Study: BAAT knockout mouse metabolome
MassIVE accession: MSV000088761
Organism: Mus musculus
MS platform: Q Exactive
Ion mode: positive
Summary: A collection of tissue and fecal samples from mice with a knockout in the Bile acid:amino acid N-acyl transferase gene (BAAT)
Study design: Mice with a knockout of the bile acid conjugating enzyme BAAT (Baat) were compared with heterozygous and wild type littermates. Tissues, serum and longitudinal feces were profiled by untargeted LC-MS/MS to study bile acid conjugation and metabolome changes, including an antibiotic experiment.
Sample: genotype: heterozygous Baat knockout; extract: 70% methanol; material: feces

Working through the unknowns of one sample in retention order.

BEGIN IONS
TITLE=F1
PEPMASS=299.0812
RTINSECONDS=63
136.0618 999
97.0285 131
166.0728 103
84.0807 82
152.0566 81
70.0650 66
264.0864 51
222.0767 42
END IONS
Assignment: Best ion formula, uncertain: C11H15N4O4S+. This spectrum alone may not be enough to confirm it.

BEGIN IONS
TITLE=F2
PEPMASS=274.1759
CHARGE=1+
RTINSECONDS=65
72.0808 999 C4H10N+
171.1491 275 C9H19N2O+
199.1442 157 C10H19N2O2+ (loss of C2H5NO2)
55.0545 77 C4H7+
175.1080 72 C7H15N2O3+ (loss of C5H9NO)
END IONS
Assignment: [M+H]+ of C12H23N3O4; a weak lead is Val-Val-Gly, CC(C)C(N)C(=O)NC(C(=O)NCC(=O)O)C(C)C or something close to it. (p = 0.60).
Ranked candidates for C12H23N3O4 [M+H]+: Val-Val-Gly, CC(C)C(N)C(=O)NC(C(=O)NCC(=O)O)C(C)C 0.60; none of these 0.40

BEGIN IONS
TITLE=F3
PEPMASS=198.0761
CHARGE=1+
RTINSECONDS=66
198.0760 999 precursor
70.0652 404 C4H8N+
152.0708 229 C8H10NO2+ (loss of CH2O2)
124.0756 136 C7H10NO+ (loss of C2H2O3)
170.0815 118 C8H12NO3+ (loss of CO)
116.0706 117 C5H10NO2+ (loss of C4H2O2)
154.0498 115 C7H8NO3+ (loss of C2H4O)
114.0551 107 C5H8NO2+ (loss of C4H4O2)
114.0662 61
55.0181 60 C3H3O+
180.0653 59 C9H10NO3+ (loss of H2O)
136.0393 57 C7H6NO2+ (loss of C2H6O2)
126.0547 55 C6H8NO2+ (loss of C3H4O2)
87.0440 46 C4H7O2+
END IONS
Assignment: [M+H-H2O]+ of C9H13NO5; a weak lead is Succinyl-L-proline, O=C(O)CCC(=O)N1CCCC1C(=O)O or something close to it. (p = 0.52).
Ranked candidates for C9H13NO5 [M+H-H2O]+: Succinyl-L-proline, O=C(O)CCC(=O)N1CCCC1C(=O)O 0.50; none of these 0.50

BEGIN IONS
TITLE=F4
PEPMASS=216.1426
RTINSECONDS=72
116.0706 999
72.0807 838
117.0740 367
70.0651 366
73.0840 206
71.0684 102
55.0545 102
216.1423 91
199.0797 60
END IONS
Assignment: Likely Valylproline, CC(C)C(N)C(=O)N1CCCC1C(=O)O or a close isomer (C10H18N2O3, [M+H]+). Likely class: Carboxylic acids and derivatives. What was isolated is the M+1 isotope of that ion. (p = 0.71)

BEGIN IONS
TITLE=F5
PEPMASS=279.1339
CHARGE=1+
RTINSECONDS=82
116.0706 999 C5H10NO2+
136.0757 958 C8H10NO+
149.0234 746 C8H5O3+
70.0651 392 C4H8N+
261.0873 261
107.0492 233 C7H7O+
279.1322 220 precursor
104.0527 216
150.0583 210
84.0445 180 C4H6NO+
119.0492 175 C8H7O+
133.0318 131
146.0601 115 C9H8NO+
85.0394 92 C3H5N2O+
END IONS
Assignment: Likely tyrosyl-proline, NC(Cc1ccc(O)cc1)C(=O)N1CCCC1C(=O)O or a close isomer (C14H18N2O4, [M+H]+). (p = 0.75).
Ranked candidates for C14H18N2O4 [M+H]+: tyrosyl-proline, NC(Cc1ccc(O)cc1)C(=O)N1CCCC1C(=O)O 0.75; none of these 0.25

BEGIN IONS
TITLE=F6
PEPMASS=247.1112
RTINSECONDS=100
116.0706 999 C5H10NO2+
104.0529 681 C4H10NS+
141.1023 599 C7H13N2O+
87.0552 539 C3H7N2O+
86.0963 524 C5H12N+
98.9841 511
166.0863 460 C9H12NO2+ (loss of CH7NOS)
69.0699 458 C5H9+
56.0497 427 C3H6N+
70.0651 405 C4H8N+
110.0237 387 C5H4NO2+
212.0914 378
213.0948 353
61.0108 327 C2H5S+
END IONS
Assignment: Likely Methionylproline, CSCCC(N)C(=O)N1CCCC1C(=O)O or a close isomer (C10H18N2O3S, [M+H]+). A better scan would help confirm this. (p = 0.72).
Ranked candidates for C10H18N2O3S [M+H]+: Methionylproline, CSCCC(N)C(=O)N1CCCC1C(=O)O 0.72; none of these 0.28

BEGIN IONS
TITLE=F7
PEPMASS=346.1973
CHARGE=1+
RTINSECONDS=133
86.0964 999 C5H12N+
72.0807 547 C4H10N+
185.1648 403 C10H21N2O+
213.1599 261 C11H21N2O2+
233.1134 70 C9H17N2O5+
69.0700 64 C5H9+
84.0807 59 C5H10N+
55.0545 51 C4H7+
285.0977 48
END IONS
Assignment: Likely formula C15H27N3O6 ([M+H]+, ion C15H28N3O6+). A better scan would help confirm this. (p = 0.86).
Ranked candidates for C15H27N3O6 [M+H]+: Leu-Val-Asp, CC(C)CC(N)C(=O)NC(C(=O)NC(CC(=O)O)C(=O)O)C(C)C 0.30; Ile-Val-Asp, CCC(C)C(N)C(=O)NC(C(=O)NC(CC(=O)O)C(=O)O)C(C)C 0.08; none of these 0.62

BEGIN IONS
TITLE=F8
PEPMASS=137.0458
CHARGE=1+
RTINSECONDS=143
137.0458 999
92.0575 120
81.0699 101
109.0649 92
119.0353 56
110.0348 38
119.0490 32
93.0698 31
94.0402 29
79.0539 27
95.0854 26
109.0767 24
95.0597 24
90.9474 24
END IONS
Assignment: Ion formula C5H5N4O+; adduct and structure open.

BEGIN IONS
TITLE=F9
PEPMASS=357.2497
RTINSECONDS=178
129.1022 999 C6H13N2O+
84.0807 759 C5H10N+
116.0705 226 C5H10NO2+
86.0963 214 C5H12N+
242.1862 207 C12H24N3O2+
70.0652 202 C4H8N+
357.2490 191 precursor
197.1648 77 C11H21N2O+
229.1546 74 C11H21N2O3+
110.0712 69 C5H8N3+
101.1077 40 C5H13N2+
END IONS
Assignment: [M+H]+ of C17H32N4O4; a weak lead is Lys-Leu-Pro, CC(C)CC(NC(=O)C(N)CCCCN)C(=O)N1CCCC1C(=O)O or something close to it. (p = 0.51).
Ranked candidates for C17H32N4O4 [M+H]+: Lys-Leu-Pro, CC(C)CC(NC(=O)C(N)CCCCN)C(=O)N1CCCC1C(=O)O 0.22; Lys-Ile-Pro, CCC(C)C(NC(=O)C(N)CCCCN)C(=O)N1CCCC1C(=O)O 0.15; none of these 0.63

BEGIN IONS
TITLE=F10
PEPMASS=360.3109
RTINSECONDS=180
86.0964 999 C5H12N+
72.0807 899 C4H10N+
185.1650 504
84.0807 342 C5H10N+
213.1597 312
129.1021 196
148.0605 150 C5H10NO4+
261.1433 89
55.0544 80 C4H7+
84.0444 61 C4H6NO+
70.0651 58 C4H8N+
85.0841 56
130.0500 46 C5H8NO3+
130.1055 44
END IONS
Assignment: Best ion formula, uncertain: C20H42NO4+. (p = 0.59)

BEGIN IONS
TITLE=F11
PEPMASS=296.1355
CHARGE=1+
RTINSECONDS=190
164.0932 999 C7H10N5+
86.0964 329 C5H12N+
296.1351 260 precursor
191.1186 90 C11H15N2O+
120.0808 73 C8H10N+
87.0997 63
251.1024 50
84.0443 42 C4H6NO+
70.0650 40 C4H8N+
END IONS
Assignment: Tentatively N6,N6-Dimethyladenosine, CN(C)c1ncnc2c1ncn2C1OC(CO)C(O)C1O (C12H17N5O4, [M+H]+). Likely class: Purine nucleosides. (p = 0.55).
Ranked candidates for C12H17N5O4 [M+H]+: N6,N6-Dimethyladenosine, CN(C)c1ncnc2c1ncn2C1OC(CO)C(O)C1O 0.55; none of these 0.45

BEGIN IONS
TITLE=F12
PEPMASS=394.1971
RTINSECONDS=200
120.0807 999 C8H10N+
72.0807 584 C4H10N+
219.1492 309 C13H19N2O+
84.0807 264 C5H10N+
247.1440 196 C14H19N2O2+
129.1021 165 C6H13N2O+
179.0337 92 C9H7O4+
295.1292 88 C14H19N2O5+ (loss of C5H9NO)
148.0606 82 C5H10NO4+
84.0443 79 C4H6NO+
150.0551 77 C8H8NO2+
70.0651 76 C4H8N+
55.0545 69 C4H7+
86.0963 67 C5H12N+
END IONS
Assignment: [M+H]+ of C19H27N3O6; a weak lead is Val-Phe-Glu, CC(C)C(N)C(=O)NC(Cc1ccccc1)C(=O)NC(CCC(=O)O)C(=O)O or something close to it. (p = 0.63).
Ranked candidates for C19H27N3O6 [M+H]+: Val-Phe-Glu, CC(C)C(N)C(=O)NC(Cc1ccccc1)C(=O)NC(CCC(=O)O)C(=O)O 0.63; Phe-Val-Glu, CC(C)C(NC(=O)C(N)Cc1ccccc1)C(=O)NC(CCC(=O)O)C(=O)O 0.04; Val-Glu-Phe, CC(C)C(N)C(=O)NC(CCC(=O)O)C(=O)NC(Cc1ccccc1)C(=O)O 0.03; none of these 0.30

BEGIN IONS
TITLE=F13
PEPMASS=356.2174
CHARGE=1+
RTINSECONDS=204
356.2174 999 precursor
110.0712 993 C5H8N3+
156.0768 202 C6H10N3O2+
95.0603 167 C5H7N2+
310.2123 165 C16H28N3O3+ (loss of CH2O2)
83.0603 105 C4H7N2+
86.0963 93 C5H12N+
93.0446 60 C5H5N2+
114.0663 54 C4H8N3O+
70.0651 51 C4H8N+
88.0391 50 C3H6NO2+
84.0805 41 C5H10N+
END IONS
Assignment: Likely formula C17H29N3O5 ([M+H]+, ion C17H30N3O5+). Likely class: Carboxylic acids and derivatives. (p = 0.87)

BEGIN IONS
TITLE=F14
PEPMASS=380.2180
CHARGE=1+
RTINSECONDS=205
72.0807 999 C4H10N+
171.1490 329 C9H19N2O+
199.1441 224 C10H19N2O2+
120.0807 80 C8H10N+
86.0965 69 C5H12N+
84.0808 66 C5H10N+
70.0651 60 C4H8N+
55.0545 54 C4H7+
136.0756 52 C8H10NO+
182.0812 49 C9H12NO3+
END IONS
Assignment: Likely Val-Val-Tyr, CC(C)C(N)C(=O)NC(C(=O)NC(Cc1ccc(O)cc1)C(=O)O)C(C)C or a close isomer (C19H29N3O5, [M+H]+). (p = 0.71).
Ranked candidates for C19H29N3O5 [M+H]+: Val-Val-Tyr, CC(C)C(N)C(=O)NC(C(=O)NC(Cc1ccc(O)cc1)C(=O)O)C(C)C 0.71; none of these 0.29

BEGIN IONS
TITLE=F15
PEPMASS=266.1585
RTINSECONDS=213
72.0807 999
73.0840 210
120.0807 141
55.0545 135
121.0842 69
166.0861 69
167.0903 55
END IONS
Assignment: Likely Phenylalanylvaline, CC(C)C(NC(=O)C(N)Cc1ccccc1)C(=O)O or a close isomer (C14H20N2O3, [M+H]+). Likely class: Carboxylic acids and derivatives. What was isolated is the M+1 isotope of that ion. (p = 0.73)

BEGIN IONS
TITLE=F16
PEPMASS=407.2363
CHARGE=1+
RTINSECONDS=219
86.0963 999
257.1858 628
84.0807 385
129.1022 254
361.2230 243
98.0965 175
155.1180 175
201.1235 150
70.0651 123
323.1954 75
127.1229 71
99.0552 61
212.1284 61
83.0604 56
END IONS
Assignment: Ranked ion formulas (unconfirmed): C22H35N2O3S+ (90% of fragment height). The first would be C22H34N2O3S as [M+H]+. Assuming C22H35N2O3S+: fragments: 257.1858 C13H25N2O3+, 212.1284 C11H18NO3+, 201.1235 C9H17N2O3+, 155.1180 C8H15N2O+, 129.1022 C6H13N2O+, 127.1229 C7H15N2+, 99.0552 C4H7N2O+, 98.0965 C6H12N+, 86.0963 C5H12N+, 84.0807 C5H10N+, 83.0604 C4H7N2+, 70.0651 C4H8N+.

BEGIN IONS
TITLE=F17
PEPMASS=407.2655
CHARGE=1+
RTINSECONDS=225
84.0807 999 C5H10N+
129.1022 603 C6H13N2O+
86.0964 246 C5H12N+
407.2639 244 precursor
100.0217 196
70.0652 163 C4H8N+
156.0479 106
243.0801 91
120.0807 66 C8H10N+
242.1860 66 C12H24N3O2+
197.1647 54 C11H21N2O+
72.0807 43 C4H10N+
101.1073 42 C5H13N2+
END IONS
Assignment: Likely formula C21H34N4O4 ([M+H]+, ion C21H35N4O4+). (p = 0.95).
Ranked candidates for C21H34N4O4 [M+H]+: Lys-Leu-Phe, CC(C)CC(NC(=O)C(N)CCCCN)C(=O)NC(Cc1ccccc1)C(=O)O 0.17; Lys-Ile-Phe, CCC(C)C(NC(=O)C(N)CCCCN)C(=O)NC(Cc1ccccc1)C(=O)O 0.12; Leu-Lys-Phe, CC(C)CC(N)C(=O)NC(CCCCN)C(=O)NC(Cc1ccccc1)C(=O)O 0.05; none of these 0.66

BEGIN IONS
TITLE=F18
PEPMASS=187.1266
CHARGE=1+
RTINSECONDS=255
88.0215 999 C3H6NS+ (loss of C6H13N)
187.1262 281 precursor
119.9750 267
83.0855 259 C6H11+
118.9675 218
146.0601 204
123.0805 109
55.0545 100 C4H7+
163.9648 77
116.9516 62
113.0002 60
131.0852 60
163.9408 49
70.0654 48 C4H8N+
END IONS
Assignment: [M+H]+ of C9H18N2S, probably 3-cyclohexyl-1,1-dimethylthiourea, CN(C)C(=S)NC1CCCCC1. (p = 0.71).
Ranked candidates for C9H18N2S [M+H]+: 3-cyclohexyl-1,1-dimethylthiourea, CN(C)C(=S)NC1CCCCC1 0.71; none of these 0.29

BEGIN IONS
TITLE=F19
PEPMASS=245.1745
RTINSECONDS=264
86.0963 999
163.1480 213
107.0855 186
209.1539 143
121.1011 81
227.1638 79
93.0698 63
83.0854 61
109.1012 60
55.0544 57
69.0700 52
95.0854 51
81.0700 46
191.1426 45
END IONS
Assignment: Losses from the precursor: 2 H2O to 209.1539. Low-mass fragments fit 109.1012 C8H13+, 95.0854 C7H11+, 86.0963 C5H12N+, 83.0854 C6H11+, 69.0700 C5H9+, 55.0544 C4H7+.

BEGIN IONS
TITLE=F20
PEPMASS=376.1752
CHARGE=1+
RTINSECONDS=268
70.0652 999 C4H8N+
86.0964 320 C5H12N+
263.1383 256
120.0803 142 C8H10N+
72.0807 112 C4H10N+
84.0803 97 C5H10N+
225.1106 91
292.0163 83
197.1279 82
69.0702 80 C5H9+
84.9654 73
57.0166 63
56.0498 63 C3H6N+
END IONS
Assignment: Best ion formula, uncertain: C20H26NO6+. (p = 0.56)

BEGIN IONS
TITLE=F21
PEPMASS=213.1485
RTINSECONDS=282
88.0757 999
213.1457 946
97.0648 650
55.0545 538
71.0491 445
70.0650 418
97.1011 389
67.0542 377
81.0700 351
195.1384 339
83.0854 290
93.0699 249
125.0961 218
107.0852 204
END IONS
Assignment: Losses from the precursor: H2O to 195.1384. Low-mass fragments fit 125.0961 C8H13O+, 107.0852 C8H11+, 97.1011 C7H13+, 97.0648 C6H9O+, 93.0699 C7H9+, 83.0854 C6H11+, 81.0700 C6H9+, 71.0491 C4H7O+, 67.0542 C5H7+, 55.0545 C4H7+.

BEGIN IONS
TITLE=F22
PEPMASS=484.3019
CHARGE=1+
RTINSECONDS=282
484.3022 999 precursor
110.0713 717 C5H8N3+
156.0768 187 C6H10N3O2+
438.2962 100 C23H40N3O5+ (loss of CH2O2)
83.0604 81 C4H7N2+
95.0603 73 C5H7N2+
69.0699 69 C5H9+
67.0543 49 C5H7+
93.0448 43 C5H5N2+
93.0703 35 C7H9+
112.0868 32 C5H10N3+
83.0488 32 C5H7O+
55.0543 30 C4H7+
END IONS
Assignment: Likely formula C24H41N3O7 ([M+H]+, ion C24H42N3O7+). A better scan would help confirm this. (p = 0.77)

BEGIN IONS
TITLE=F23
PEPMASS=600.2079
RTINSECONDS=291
58.0653 999
137.0598 360 C8H9O2+
547.1585 288 C30H27O10+ (loss of 2 H2O + NH3)
140.1433 256
411.1074 174 C22H19O8+
351.0887 79
348.2864 72
460.4161 71
529.1472 70
223.0599 69 C11H11O5+
582.0241 66
86.0962 65
519.1718 62
70.0652 60
END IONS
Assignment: Best ion formula, uncertain: C30H34NO12+. A better scan would help confirm this. (p = 0.90)

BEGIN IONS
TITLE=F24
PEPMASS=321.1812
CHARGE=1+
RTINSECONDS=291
58.0653 999 C3H8N+
108.0806 757 C7H10N+
168.1016 632 C9H14NO2+
300.2774 607
150.0916 564 C9H12NO+
83.0855 421 C6H11+
136.0761 406 C8H10NO+
300.7800 342
55.0544 337 C4H7+
303.1721 315
178.0864 280 C10H12NO2+
275.1761 251 C16H23N2O2+ (loss of CH2O2)
126.0913 222 C7H12NO+
81.0697 212 C6H9+
END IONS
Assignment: Likely formula C17H24N2O4 ([M+H]+, ion C17H25N2O4+). A better scan would help confirm this. (p = 0.82)

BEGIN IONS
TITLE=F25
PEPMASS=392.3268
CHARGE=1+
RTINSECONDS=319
392.3267 999 precursor
95.0603 458 C5H7N2+
363.2996 249 C22H39N2O2+ (loss of CH3N)
375.2978 216
357.2907 180 C23H37N2O+ (loss of H2O + NH3)
345.2905 164 C22H37N2O+ (loss of CH5NO)
83.0603 71 C4H7N2+
68.0494 59 C4H6N+
91.0598 58
121.0760 57 C7H9N2+
257.0941 51
107.0859 48 C8H11+
119.0852 46 C9H11+
283.0977 46
END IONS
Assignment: Best ion formula, uncertain: C23H42N3O2+. (p = 0.54)

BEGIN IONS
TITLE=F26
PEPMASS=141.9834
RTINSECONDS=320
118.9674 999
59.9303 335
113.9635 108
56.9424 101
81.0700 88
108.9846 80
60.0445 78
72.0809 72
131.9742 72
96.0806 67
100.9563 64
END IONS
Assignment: Likely inorganic or metal-containing ion. (p = 0.80)

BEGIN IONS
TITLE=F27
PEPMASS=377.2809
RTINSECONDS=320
359.2690 999 C22H35N2O2+ (loss of H2O)
377.2803 628 precursor
72.0807 572 C4H10N+
81.0697 357 C6H9+
93.0699 321 C7H9+
101.0598 319 C5H9O2+
79.0541 313 C6H7+
342.2437 287 C22H32NO2+ (loss of H2O + NH3)
67.0542 247 C5H7+
107.0854 236 C8H11+
121.1008 214 C9H13+
69.0699 203 C5H9+
95.0856 193 C7H11+
55.0545 181 C4H7+
END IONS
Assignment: Likely formula C22H36N2O3 ([M+H]+, ion C22H37N2O3+). (p = 0.86)

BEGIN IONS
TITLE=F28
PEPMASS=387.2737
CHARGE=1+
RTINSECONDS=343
295.2270 999 C18H31O3+ (loss of C3H8O3)
277.2167 636 C18H29O2+
67.0543 379 C5H7+
81.0699 270 C6H9+
93.0698 227 C7H9+
55.0545 224 C4H7+
79.0541 192 C6H7+
107.0856 182 C8H11+
71.0856 159 C5H11+
109.1014 151 C8H13+
95.0856 143 C7H11+
105.0700 139 C8H9+
83.0855 135 C6H11+
121.1012 127 C9H13+
END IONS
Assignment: Likely formula C21H38O6 ([M+H]+, ion C21H39O6+). (p = 0.90)

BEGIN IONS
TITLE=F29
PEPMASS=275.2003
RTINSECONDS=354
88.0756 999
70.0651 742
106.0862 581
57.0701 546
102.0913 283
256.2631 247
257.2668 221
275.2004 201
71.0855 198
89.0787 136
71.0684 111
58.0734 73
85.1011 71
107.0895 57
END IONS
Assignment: Low-mass fragments fit 85.1011 C6H13+, 71.0855 C5H11+, 70.0651 C4H8N+, 57.0701 C4H9+.
